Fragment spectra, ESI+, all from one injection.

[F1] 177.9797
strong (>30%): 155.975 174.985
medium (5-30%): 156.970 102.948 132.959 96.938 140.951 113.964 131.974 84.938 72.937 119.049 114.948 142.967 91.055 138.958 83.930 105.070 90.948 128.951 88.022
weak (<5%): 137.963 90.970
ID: Likely inorganic or metal-containing ion. Retention 733 s.

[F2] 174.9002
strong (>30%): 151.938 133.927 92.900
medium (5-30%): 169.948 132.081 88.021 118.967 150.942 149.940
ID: Likely inorganic or metal-containing ion. Retention 734 s.

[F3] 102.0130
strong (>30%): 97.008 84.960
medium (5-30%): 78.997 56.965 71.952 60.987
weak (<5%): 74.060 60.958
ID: Likely inorganic or metal-containing ion. Retention 738 s.

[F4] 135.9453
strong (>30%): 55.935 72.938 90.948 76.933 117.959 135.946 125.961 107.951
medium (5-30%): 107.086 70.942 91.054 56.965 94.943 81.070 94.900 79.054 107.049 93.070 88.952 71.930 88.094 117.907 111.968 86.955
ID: Likely inorganic or metal-containing ion. Retention 739 s.

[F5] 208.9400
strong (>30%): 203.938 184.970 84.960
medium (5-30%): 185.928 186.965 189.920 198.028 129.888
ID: Likely inorganic or metal-containing ion. Retention 740 s.

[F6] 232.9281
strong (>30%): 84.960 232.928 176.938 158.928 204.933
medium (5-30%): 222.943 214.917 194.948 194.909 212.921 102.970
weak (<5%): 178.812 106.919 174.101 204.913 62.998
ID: Likely inorganic or metal-containing ion. Retention 741 s.

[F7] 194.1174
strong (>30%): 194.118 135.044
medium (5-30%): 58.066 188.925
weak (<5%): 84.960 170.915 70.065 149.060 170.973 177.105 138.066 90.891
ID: [M]+ of C11H16NO2; a weak lead is (4-carboxyphenyl)methyl-trimethylazanium, C[N+](C)(C)Cc1ccc(C(=O)O)cc1 or something close to it. Retention 742 s.
Ranked candidates for C11H16NO2 [M]+: (4-carboxyphenyl)methyl-trimethylazanium, C[N+](C)(C)Cc1ccc(C(=O)O)cc1 (0.49); (3-carboxyphenyl)methyl-trimethylazanium, C[N+](C)(C)Cc1cccc(C(=O)O)c1 (0.03); something else (0.48)
Fragment ions: 58.066 = C3H8N+; 135.044 = C8H7O2+ (C3H9N lost); 194.118 = precursor

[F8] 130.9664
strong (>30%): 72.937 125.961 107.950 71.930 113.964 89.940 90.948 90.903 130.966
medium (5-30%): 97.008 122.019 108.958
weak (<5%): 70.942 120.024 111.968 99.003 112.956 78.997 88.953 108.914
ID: Likely inorganic or metal-containing ion. Retention 743 s.

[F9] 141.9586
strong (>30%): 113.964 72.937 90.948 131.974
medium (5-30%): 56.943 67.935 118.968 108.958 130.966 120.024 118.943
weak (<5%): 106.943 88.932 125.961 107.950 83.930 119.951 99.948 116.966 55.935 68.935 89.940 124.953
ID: Likely inorganic or metal-containing ion. Retention 745 s.

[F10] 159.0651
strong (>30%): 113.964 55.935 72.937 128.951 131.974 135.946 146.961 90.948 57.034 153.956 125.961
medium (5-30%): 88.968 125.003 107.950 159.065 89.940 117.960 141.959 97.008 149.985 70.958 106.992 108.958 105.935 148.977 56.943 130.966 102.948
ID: Tentative composition C7H11O4+. The call may need more than this one scan. Some main peaks are unassigned, so the spectrum may be mixed. Retention 745 s.

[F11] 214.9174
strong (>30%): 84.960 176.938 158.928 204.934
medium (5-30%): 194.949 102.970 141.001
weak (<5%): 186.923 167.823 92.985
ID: Likely inorganic or metal-containing ion. Retention 748 s.

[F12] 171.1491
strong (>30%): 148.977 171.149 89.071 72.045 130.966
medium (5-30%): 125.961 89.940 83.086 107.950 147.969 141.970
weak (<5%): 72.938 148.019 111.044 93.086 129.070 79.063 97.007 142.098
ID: Tentative composition C9H19N2O+. Retention 748 s.

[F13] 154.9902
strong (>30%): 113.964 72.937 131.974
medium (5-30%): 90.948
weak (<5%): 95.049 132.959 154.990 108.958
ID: Likely inorganic or metal-containing ion. Retention 749 s.

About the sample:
Organism or sample type: Homo sapiens
Instrument: Q Exactive
Time: 16:00 h
Extract: 80% methanol
Material: saliva
Title: SEED - Saliva Dataset
Keywords: saliva, human, SEED
